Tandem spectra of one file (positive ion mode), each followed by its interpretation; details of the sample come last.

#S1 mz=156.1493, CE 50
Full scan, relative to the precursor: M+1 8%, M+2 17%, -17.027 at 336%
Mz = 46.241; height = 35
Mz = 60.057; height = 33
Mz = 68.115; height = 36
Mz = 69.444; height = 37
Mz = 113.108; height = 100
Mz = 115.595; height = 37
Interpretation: Likely formula C8H17N3 ([M+H]+, ion C8H18N3+). Some main peaks are unassigned, so the spectrum may be mixed. Elutes at 11.3 min.

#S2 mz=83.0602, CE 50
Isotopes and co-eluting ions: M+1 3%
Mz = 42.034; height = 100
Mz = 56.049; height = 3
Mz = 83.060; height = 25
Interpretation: The ion is C4H7N2+. Elutes at 11.3 min.
Peaks: m/z 83.060 precursor | m/z 42.034 C2H4N+ (C2H3N lost)

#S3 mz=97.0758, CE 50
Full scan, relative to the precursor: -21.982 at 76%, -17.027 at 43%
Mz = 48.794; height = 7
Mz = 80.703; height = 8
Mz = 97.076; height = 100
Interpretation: The ion is C5H9N2+. A better scan would help confirm this. Elutes at 11.3 min.

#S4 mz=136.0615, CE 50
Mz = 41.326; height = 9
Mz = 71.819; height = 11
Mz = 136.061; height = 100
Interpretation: The ion is C5H6N5+. A better scan would help confirm this. Elutes at 11.3 min.

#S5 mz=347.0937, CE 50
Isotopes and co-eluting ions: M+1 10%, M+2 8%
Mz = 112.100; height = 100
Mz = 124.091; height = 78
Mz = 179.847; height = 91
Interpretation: The ion is C10H23N2O7S2+. A better scan would help confirm this. Some main peaks are unassigned, so the spectrum may be mixed. Elutes at 11.2 min.

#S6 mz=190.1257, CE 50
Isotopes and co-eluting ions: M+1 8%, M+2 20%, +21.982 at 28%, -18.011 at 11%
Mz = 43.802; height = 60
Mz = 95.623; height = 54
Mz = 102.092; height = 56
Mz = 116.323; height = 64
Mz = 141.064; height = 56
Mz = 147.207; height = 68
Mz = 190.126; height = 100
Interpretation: Tentative composition C9H20NOS+. A better scan would help confirm this. Some main peaks are unassigned, so the spectrum may be mixed. Elutes at 11.2 min.

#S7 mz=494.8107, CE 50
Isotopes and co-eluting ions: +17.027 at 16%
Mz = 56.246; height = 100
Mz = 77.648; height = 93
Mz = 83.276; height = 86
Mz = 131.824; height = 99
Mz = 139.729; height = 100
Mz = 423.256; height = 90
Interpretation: Likely inorganic or metal-containing ion. A better scan would help confirm this. Elutes at 11.3 min.

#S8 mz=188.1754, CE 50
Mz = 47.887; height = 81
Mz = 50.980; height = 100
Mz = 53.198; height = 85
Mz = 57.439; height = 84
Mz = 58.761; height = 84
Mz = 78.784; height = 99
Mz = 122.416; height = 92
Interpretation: The ion is C9H22N3O+. A better scan would help confirm this. Some main peaks are unassigned, so the spectrum may be mixed. The spectrum may be mixed. Elutes at 11.3 min.

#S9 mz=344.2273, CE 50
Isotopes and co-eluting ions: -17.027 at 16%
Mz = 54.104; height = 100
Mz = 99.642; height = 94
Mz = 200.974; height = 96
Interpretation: Tentative composition C14H34NO8+. A better scan would help confirm this. Some main peaks are unassigned, so the spectrum may be mixed. Elutes at 11.3 min.

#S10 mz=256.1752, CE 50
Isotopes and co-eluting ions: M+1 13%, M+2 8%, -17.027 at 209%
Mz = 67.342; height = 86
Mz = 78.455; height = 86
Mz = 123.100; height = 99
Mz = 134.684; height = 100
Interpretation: The ion is C10H26NO6+. Another ion of the same compound would help confirm this. Some main peaks are unassigned, so the spectrum may be mixed. Elutes at 11.2 min.

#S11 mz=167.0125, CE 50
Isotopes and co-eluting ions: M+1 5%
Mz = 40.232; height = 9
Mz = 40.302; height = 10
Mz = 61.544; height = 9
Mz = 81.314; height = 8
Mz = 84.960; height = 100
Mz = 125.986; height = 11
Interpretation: Reads as calcium adduct ion (CaC5H7N2O2+). A better scan would help confirm this. Elutes at 11.2 min.

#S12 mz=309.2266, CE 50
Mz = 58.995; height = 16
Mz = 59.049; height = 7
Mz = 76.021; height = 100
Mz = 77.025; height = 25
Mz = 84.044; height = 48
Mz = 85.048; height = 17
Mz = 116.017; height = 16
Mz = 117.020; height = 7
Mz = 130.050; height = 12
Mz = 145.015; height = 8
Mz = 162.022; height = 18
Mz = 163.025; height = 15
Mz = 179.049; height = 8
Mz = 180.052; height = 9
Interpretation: Tentative composition C15H33O6+. A better scan would help confirm this. Some main peaks are unassigned, so the spectrum may be mixed. The spectrum may be mixed. Elutes at 11.3 min.

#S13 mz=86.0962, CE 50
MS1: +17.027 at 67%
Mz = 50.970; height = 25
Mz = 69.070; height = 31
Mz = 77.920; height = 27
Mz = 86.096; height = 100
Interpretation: The ion is C5H12N+. Possibly formed in the source. Elutes at 11.2 min.

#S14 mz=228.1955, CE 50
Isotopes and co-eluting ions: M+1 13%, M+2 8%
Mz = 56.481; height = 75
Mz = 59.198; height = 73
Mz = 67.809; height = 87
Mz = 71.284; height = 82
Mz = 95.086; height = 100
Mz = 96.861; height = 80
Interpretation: The ion is C13H26NO2+. A better scan would help confirm this. Some main peaks are unassigned, so the spectrum may be mixed. Elutes at 11.2 min.

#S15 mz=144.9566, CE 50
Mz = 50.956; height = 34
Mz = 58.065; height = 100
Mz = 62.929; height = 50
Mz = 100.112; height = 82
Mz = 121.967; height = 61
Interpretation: Likely inorganic or metal-containing ion. The spectrum may be mixed. Elutes at 11.3 min.

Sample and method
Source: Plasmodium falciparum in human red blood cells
Mass spectrometer: Thermo Orbitrap Exploris 240
Sample: strain: PfD7-GFP; health: infected; time: 12 h; dose: 41 µM; material: red blood cells; chromatography: HILIC; Atlantis Premier BEH Z-HILIC (100 x 2.1mm, 1.7um)
Data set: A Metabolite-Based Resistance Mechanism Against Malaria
